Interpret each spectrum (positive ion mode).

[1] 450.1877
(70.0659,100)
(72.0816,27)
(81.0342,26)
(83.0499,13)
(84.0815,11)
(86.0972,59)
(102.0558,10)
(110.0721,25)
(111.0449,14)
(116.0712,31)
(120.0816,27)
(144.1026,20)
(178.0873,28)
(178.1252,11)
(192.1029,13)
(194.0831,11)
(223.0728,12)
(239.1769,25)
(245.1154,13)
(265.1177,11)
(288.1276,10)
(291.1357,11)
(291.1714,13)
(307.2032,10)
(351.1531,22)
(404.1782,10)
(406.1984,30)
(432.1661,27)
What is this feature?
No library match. Formula candidates: C21H28N3O8+ (86% of fragment height). Fragments with one fitting formula: 144.1026 C7H14NO2+, 120.0816 C8H10N+, 116.0712 C5H10NO2+, 111.0449 C6H7O2+, 110.0721 C5H8N3+, 102.0558 C4H8NO2+, 86.0972 C5H12N+, 84.0815 C5H10N+, 83.0499 C5H7O+, 81.0342 C5H5O+, 72.0816 C4H10N+, 70.0659 C4H8N+. Eluted at 510 s.

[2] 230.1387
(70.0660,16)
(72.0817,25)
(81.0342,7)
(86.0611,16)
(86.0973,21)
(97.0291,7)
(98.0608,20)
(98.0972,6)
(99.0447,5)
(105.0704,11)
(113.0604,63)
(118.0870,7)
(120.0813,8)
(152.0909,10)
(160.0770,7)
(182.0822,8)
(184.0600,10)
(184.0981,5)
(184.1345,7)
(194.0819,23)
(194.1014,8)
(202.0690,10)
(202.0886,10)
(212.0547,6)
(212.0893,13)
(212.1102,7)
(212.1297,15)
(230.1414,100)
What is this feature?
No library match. No confident formula. Mass differences fit H2O to 212.1297, CH2O2 to 184.1345. Fragments with one fitting formula: 118.0870 C5H12NO2+, 113.0604 C6H9O2+, 99.0447 C5H7O2+, 98.0972 C6H12N+, 98.0608 C5H8NO+, 97.0291 C5H5O2+, 86.0973 C5H12N+, 86.0611 C4H8NO+, 81.0342 C5H5O+, 72.0817 C4H10N+, 70.0660 C4H8N+. Eluted at 511 s.

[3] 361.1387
(70.0660,100) C4H8N+
(71.0692,21)
(72.0817,15) C4H10N+
(81.0341,9) C5H5O+
(86.0973,49) C5H12N+
(87.1003,12)
(109.0290,10) C6H5O2+
(116.0713,17) C5H10NO2+
(120.0814,15) C8H10N+
(126.0554,9) C6H8NO2+
(137.0602,43) C8H9O2+
(147.0921,10) C9H11N2+
(156.0659,9) C7H10NO3+
(166.0871,8) C9H12NO2+ (C9H9NO4 lost)
(168.0663,52) C8H10NO3+ (C10H11NO3 lost)
(186.0918,23) C12H12NO+ (C6H9NO5 lost)
(195.1126,8)
(200.1848,9)
(202.0712,7) C8H12NO5+ (C10H9NO lost)
(217.1348,8) C13H17N2O+ (C5H4O5 lost)
(218.1387,12)
(263.1399,32) C14H19N2O3+ (C4H2O3 lost)
(264.1431,94)
(273.1238,7) C15H17N2O3+ (C3H4O3 lost)
(283.1455,14) C17H19N2O2+ (CH2O4 lost)
(315.1337,34)
(343.1707,15)
(361.1382,39) precursor
Identity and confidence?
Ion formula probably C18H21N2O6+. The call may need more than this one scan. (p = 0.55). Eluted at 511 s.

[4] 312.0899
(70.0659,31) C4H8N+
(72.0817,17) C4H10N+
(81.0342,24) C5H5O+
(84.0451,11) C4H6NO+
(86.0972,42) C5H12N+
(109.0289,11) C6H5O2+
(110.0720,19)
(116.0714,15) C5H10NO2+ (C9H8O3S lost)
(131.0164,9) C5H7O2S+ (C9H11NO3 lost)
(151.0398,10) C8H7O3+ (C6H11NO2S lost)
(152.1074,13) C9H14NO+ (C5H4O4S lost)
(160.0770,9) C10H10NO+ (C4H8O4S lost)
(164.0711,26) C9H10NO2+ (C5H8O3S lost)
(188.0705,20) C11H10NO2+ (C3H8O3S lost)
(202.0871,28) C12H12NO2+ (C2H6O3S lost)
(210.1132,28) C11H16NO3+ (C3H2O2S lost)
(216.0669,19) C12H10NO3+ (C2H8O2S lost)
(230.0813,22) C13H12NO3+ (CH6O2S lost)
(246.0770,24) C13H12NO4+ (CH6OS lost)
(248.0928,100) C13H14NO4+ (CH4OS lost)
(252.1233,11) C13H18NO4+ (COS lost)
(253.1640,13)
(267.1705,12)
(284.0963,12) C13H18NO4S+ (CO lost)
(289.1344,21)
(294.0787,15)
(294.1377,22)
(312.0876,21)
Annotation?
Ion formula probably C14H18NO5S+. (p = 0.60). Eluted at 511 s.

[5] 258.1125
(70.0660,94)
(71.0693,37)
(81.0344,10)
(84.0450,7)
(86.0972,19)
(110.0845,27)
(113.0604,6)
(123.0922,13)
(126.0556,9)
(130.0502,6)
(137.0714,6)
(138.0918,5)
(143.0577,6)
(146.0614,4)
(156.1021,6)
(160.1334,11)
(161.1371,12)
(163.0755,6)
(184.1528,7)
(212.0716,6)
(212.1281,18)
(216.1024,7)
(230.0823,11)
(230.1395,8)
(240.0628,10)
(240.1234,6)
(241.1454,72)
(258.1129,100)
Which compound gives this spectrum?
Ion formula probably C15H16NO3+. Eluted at 511 s.

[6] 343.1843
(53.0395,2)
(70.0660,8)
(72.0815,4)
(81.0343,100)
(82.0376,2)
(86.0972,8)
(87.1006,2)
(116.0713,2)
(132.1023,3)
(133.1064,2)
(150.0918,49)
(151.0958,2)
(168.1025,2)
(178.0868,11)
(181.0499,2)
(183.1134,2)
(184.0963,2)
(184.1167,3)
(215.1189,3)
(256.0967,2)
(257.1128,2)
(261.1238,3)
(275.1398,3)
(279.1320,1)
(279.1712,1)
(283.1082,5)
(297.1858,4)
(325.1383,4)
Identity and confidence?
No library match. No confident formula. Fragments with one fitting formula: 150.0918 C9H12NO+, 86.0972 C5H12N+, 81.0343 C5H5O+, 70.0660 C4H8N+. Eluted at 512 s.

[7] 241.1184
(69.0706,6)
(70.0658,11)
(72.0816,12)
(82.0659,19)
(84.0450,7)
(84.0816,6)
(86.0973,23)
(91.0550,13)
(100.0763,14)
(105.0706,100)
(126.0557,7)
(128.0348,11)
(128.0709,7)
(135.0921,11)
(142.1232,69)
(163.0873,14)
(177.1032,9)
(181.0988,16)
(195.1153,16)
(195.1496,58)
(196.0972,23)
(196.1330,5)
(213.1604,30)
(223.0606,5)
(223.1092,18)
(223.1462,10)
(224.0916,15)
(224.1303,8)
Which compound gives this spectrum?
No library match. No confident formula. Mass differences fit H2O to 223.1092, CH3NO to 196.0972, C2H4O2 to 181.0988. Fragments with one fitting formula: 142.1232 C8H16NO+, 135.0921 C8H11N2+, 128.0709 C6H10NO2+, 128.0348 C5H6NO3+, 126.0557 C6H8NO2+, 105.0706 C8H9+, 100.0763 C5H10NO+, 91.0550 C7H7+, 86.0973 C5H12N+, 84.0816 C5H10N+, 84.0450 C4H6NO+, 82.0659 C5H8N+, 72.0816 C4H10N+, 70.0658 C4H8N+, 69.0706 C5H9+. Eluted at 513 s.

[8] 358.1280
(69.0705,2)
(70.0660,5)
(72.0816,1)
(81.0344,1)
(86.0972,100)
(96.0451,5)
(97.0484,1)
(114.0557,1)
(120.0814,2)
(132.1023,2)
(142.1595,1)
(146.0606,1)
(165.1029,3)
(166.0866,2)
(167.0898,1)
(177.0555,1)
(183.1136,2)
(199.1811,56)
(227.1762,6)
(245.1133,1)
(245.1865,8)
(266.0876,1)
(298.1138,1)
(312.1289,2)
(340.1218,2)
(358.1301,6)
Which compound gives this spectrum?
Ion formula probably C19H20NO6+. This ion alone may not settle the call. (p = 0.88). Eluted at 513 s.

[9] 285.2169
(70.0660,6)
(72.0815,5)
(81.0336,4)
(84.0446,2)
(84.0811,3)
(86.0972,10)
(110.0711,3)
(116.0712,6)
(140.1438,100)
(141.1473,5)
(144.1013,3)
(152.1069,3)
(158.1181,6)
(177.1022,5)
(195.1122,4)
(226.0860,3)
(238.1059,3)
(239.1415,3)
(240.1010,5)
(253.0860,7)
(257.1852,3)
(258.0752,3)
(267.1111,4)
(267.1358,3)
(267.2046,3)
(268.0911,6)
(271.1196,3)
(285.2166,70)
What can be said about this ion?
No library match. Formula candidates: C15H29N2O3+ (52% of fragment height). The first would be C15H28N2O3 as [M+H]+. If C15H29N2O3+: assigned ions: 158.1181 C8H16NO2+, 140.1438 C9H18N+, 116.0712 C5H10NO2+, 86.0972 C5H12N+, 81.0336 C5H5O+, 72.0815 C4H10N+, 70.0660 C4H8N+. Eluted at 514 s.

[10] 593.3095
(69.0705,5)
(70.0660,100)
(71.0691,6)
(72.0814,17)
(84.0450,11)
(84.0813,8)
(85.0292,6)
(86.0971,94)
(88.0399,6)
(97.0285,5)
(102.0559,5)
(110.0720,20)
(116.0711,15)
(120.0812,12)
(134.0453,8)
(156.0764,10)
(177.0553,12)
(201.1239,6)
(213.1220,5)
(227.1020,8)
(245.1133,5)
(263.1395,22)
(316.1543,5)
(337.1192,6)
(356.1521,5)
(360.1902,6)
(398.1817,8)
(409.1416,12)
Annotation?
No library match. No confident formula. Fragments with one fitting formula: 120.0812 C8H10N+, 116.0711 C5H10NO2+, 110.0720 C5H8N3+, 102.0559 C4H8NO2+, 88.0399 C3H6NO2+, 86.0971 C5H12N+, 85.0292 C4H5O2+, 84.0813 C5H10N+, 84.0450 C4H6NO+, 72.0814 C4H10N+, 70.0660 C4H8N+. Eluted at 514 s.

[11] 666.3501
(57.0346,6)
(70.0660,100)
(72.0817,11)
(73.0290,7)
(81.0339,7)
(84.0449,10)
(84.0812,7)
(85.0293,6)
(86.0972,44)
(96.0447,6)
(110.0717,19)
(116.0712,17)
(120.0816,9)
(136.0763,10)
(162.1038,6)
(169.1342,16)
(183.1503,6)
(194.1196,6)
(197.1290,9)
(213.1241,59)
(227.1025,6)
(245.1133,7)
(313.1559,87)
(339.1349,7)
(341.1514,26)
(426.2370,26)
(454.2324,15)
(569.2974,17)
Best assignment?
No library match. No confident formula. Fragments with one fitting formula: 169.1342 C9H17N2O+, 136.0763 C8H10NO+, 120.0816 C8H10N+, 116.0712 C5H10NO2+, 110.0717 C5H8N3+, 96.0447 C5H6NO+, 86.0972 C5H12N+, 85.0293 C4H5O2+, 84.0812 C5H10N+, 84.0449 C4H6NO+, 81.0339 C5H5O+, 73.0290 C3H5O2+, 72.0817 C4H10N+, 70.0660 C4H8N+. Eluted at 515 s.

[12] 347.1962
(70.0659,25) C4H8N+
(72.0819,13) C4H10N+
(81.0342,10) C5H5O+
(84.0452,10) C4H6NO+
(86.0972,18) C5H12N+
(98.0608,6) C5H8NO+
(120.0812,14) C8H10N+
(130.0867,15) C6H12NO2+
(137.0604,12) C8H9O2+
(138.0918,9) C8H12NO+
(147.0923,7) C9H11N2+
(163.0876,10) C9H11N2O+ (C10H16O3 lost)
(165.1028,21) C9H13N2O+ (C10H14O3 lost)
(186.0923,36) C12H12NO+ (C7H15NO3 lost)
(188.0918,17) C8H14NO4+ (C11H13N lost)
(202.0874,12) C12H12NO2+ (C7H15NO2 lost)
(204.1036,9) C12H14NO2+ (C7H13NO2 lost)
(216.1025,7) C13H14NO2+ (C6H13NO2 lost)
(246.0765,7) C13H12NO4+ (C6H15N lost)
(248.0929,10) C13H14NO4+ (C6H13N lost)
(252.1601,100) C14H22NO3+ (C5H5NO lost)
(301.1220,8)
(301.1563,17) C17H21N2O3+ (C2H6O lost)
(302.1407,20) C17H20NO4+ (C2H7N lost)
(303.1715,9) C17H23N2O3+ (C2H4O lost)
(311.1127,18)
(329.1516,12)
(347.2010,55) precursor
Best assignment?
Ion formula probably C19H27N2O4+. (p = 0.53). Eluted at 515 s.

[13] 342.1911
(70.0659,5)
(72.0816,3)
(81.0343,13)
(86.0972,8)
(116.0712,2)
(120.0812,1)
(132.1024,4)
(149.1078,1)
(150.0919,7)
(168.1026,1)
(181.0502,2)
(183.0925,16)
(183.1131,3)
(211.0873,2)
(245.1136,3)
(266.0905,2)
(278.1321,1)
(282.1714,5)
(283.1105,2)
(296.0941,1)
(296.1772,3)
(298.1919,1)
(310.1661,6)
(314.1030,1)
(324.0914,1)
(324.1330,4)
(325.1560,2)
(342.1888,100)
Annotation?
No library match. No confident formula. Mass differences fit CH4O to 310.1661, C2H4O2 to 282.1714. Fragments with one fitting formula: 150.0919 C9H12NO+, 149.1078 C9H13N2+, 132.1024 C6H14NO2+, 120.0812 C8H10N+, 116.0712 C5H10NO2+, 86.0972 C5H12N+, 81.0343 C5H5O+, 72.0816 C4H10N+, 70.0659 C4H8N+. Eluted at 515 s.

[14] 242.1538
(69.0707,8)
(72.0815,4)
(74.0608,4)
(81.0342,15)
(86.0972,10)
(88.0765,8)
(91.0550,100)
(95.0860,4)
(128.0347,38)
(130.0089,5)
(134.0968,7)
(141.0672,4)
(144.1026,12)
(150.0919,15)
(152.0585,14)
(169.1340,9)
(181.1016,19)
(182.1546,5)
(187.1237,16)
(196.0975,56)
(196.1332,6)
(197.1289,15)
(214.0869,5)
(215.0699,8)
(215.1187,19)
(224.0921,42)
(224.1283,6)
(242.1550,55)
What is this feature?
Composition C16H20NO+; not identified further. Eluted at 515 s.

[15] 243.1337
(70.0659,29) C4H8N+ (C7H11NO4 lost)
(72.0817,16) C4H10N+ (C7H9NO4 lost)
(81.0343,66) C5H5O+ (C6H14N2O3 lost)
(84.0449,11) C4H6NO+ (C7H13NO3 lost)
(86.0972,36) C5H12N+ (C6H7NO4 lost)
(91.0549,27) C7H7+ (C4H12N2O4 lost)
(92.0582,20)
(98.0970,17) C6H12N+ (C5H7NO4 lost)
(130.0082,33)
(141.0664,18) C6H9N2O2+ (C5H10O2 lost)
(144.1024,98) C7H14NO2+ (C4H5NO2 lost)
(148.0194,16)
(151.0507,17)
(152.0585,84) C7H8N2O2+•
(158.0610,13) C10H8NO+ (CH11NO3 lost)
(160.1121,11)
(169.0648,20)
(169.1342,43) C9H17N2O+ (C2H2O3 lost)
(187.0753,12)
(187.1236,95)
(197.0598,11)
(197.0994,14)
(197.1287,87) C10H17N2O2+ (CH2O2 lost)
(198.0914,18)
(215.0707,42)
(215.1188,100)
(225.0748,18)
(225.0985,15)
Identity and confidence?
Likely formula C11H18N2O4 ([M+H]+, ion C11H19N2O4+). (p = 0.94). Eluted at 515 s.

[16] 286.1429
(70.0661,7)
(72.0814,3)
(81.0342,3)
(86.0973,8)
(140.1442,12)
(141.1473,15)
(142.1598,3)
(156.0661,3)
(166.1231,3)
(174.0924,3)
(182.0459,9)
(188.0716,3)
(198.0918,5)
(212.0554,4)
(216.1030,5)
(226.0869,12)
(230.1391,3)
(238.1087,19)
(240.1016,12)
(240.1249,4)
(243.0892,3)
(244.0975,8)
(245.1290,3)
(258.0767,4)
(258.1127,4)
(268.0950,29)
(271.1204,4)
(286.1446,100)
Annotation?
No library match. No confident formula. Mass differences fit C2H4 to 258.1127, C3H6 to 244.0975, C2H6O to 240.1016. Fragments with one fitting formula: 166.1231 C10H16NO+, 156.0661 C7H10NO3+, 142.1598 C9H20N+, 140.1442 C9H18N+, 86.0973 C5H12N+, 81.0342 C5H5O+, 72.0814 C4H10N+, 70.0661 C4H8N+. Eluted at 515 s.

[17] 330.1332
(70.0661,20) C4H8N+
(72.0815,32) C4H10N+
(81.0341,9) C5H5O+
(86.0972,100) C5H12N+
(97.0287,6) C5H5O2+
(128.1075,16) C7H14NO+
(129.1024,8)
(137.0598,10) C8H9O2+ (C10H11NO3 lost)
(164.0711,55) C9H10NO2+ (C9H10O3 lost)
(175.1083,7)
(181.1341,6)
(201.1032,17)
(218.0814,7) C12H12NO3+ (C6H8O2 lost)
(242.0827,9) C14H12NO3+ (C4H8O2 lost)
(253.0866,8) C16H13O3+ (C2H7NO2 lost)
(254.0812,6)
(266.0811,9)
(270.1135,7) C16H16NO3+ (C2H4O2 lost)
(284.0934,15) C16H14NO4+ (C2H6O lost)
(294.0771,11)
(302.1045,7) C16H16NO5+ (C2H4 lost)
(307.1108,8)
(312.0911,15)
(312.1248,9) C18H18NO4+ (H2O lost)
(312.1610,32)
(313.2129,80)
(315.0863,31)
(330.1340,79) precursor
What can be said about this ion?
Ion formula probably C18H20NO5+. This ion alone may not settle the call. (p = 0.70). Eluted at 515 s.

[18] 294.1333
(70.0658,13) C4H8N+
(81.0345,18) C5H5O+
(84.0450,11) C4H6NO+
(86.0969,9) C5H12N+
(99.0443,11) C5H7O2+ (C10H13NO3 lost)
(137.0599,9) C8H9O2+ (C7H11NO3 lost)
(165.0555,23) C9H9O3+ (C6H11NO2 lost)
(166.0868,22) C9H12NO2+ (C6H8O3 lost)
(177.1030,100)
(178.0864,8) C10H12NO2+ (C5H8O3 lost)
(181.0616,12)
(182.0452,13) C8H8NO4+ (C7H12O lost)
(205.0503,12) C11H9O4+ (C4H11NO lost)
(206.0824,8) C11H12NO3+ (C4H8O2 lost)
(230.0817,17) C13H12NO3+ (C2H8O2 lost)
(233.1078,15)
(234.1127,13) C13H16NO3+ (C2H4O2 lost)
(248.0925,14) C13H14NO4+ (C2H6O lost)
(248.1283,15) C14H18NO3+ (CH2O2 lost)
(248.1662,8)
(249.1250,18)
(258.0760,13)
(276.0913,21)
(276.1240,22) C15H18NO4+ (H2O lost)
(276.1595,7)
(277.0992,12)
(279.0596,8)
(294.1373,27) precursor
Best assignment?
Ion formula probably C15H20NO5+. (p = 0.78). Eluted at 516 s.

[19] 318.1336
(70.0661,21) C4H8N+
(81.0341,11) C5H5O+
(84.0451,12) C4H6NO+
(84.0816,30) C5H10N+
(86.0971,17) C5H12N+
(95.0133,15) C5H3O2+
(121.0654,11) C8H9O+ (C9H11NO4 lost)
(133.0653,10) C9H9O+ (C8H11NO4 lost)
(161.0603,19) C10H9O2+ (C7H11NO3 lost)
(189.0566,30)
(189.1101,10)
(192.0664,27) C10H10NO3+ (C7H10O2 lost)
(193.0861,22) C11H13O3+ (C6H7NO2 lost)
(220.0976,12) C12H14NO3+ (C5H6O2 lost)
(230.0813,9) C13H12NO3+ (C4H8O2 lost)
(231.1474,11)
(244.0968,17)
(245.1051,16) C14H15NO3+•
(254.0814,24) C15H12NO3+ (C2H8O2 lost)
(258.0785,10)
(272.0925,41) C15H14NO4+ (C2H6O lost)
(272.1284,18) C16H18NO3+ (CH2O2 lost)
(273.1256,10)
(290.1035,10) C15H16NO5+ (C2H4 lost)
(300.0878,67)
(300.1254,26) C17H18NO4+ (H2O lost)
(300.1794,24)
(318.1362,100) precursor
Best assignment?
Ion formula probably C17H20NO5+. (p = 0.82). Eluted at 516 s.

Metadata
Source given for the study: cereal vinegar sediment (food)
MS platform: Q Exactive HF-X
Preparation in this study: 100 mg sediment extracted with 80% methanol containing 2-chlorophenylalanine, bead grinding, ultrasonication, centrifugation, 0.22 um filtration. Vanquish UHPLC, HSS T3 column, Q Exactive HF-X, positive mode, DDA HCD.
Method: positive mode, HSS T3, Q Exactive HF-X
Material: cereal vinegar sediment
Extract: 80% methanol
Data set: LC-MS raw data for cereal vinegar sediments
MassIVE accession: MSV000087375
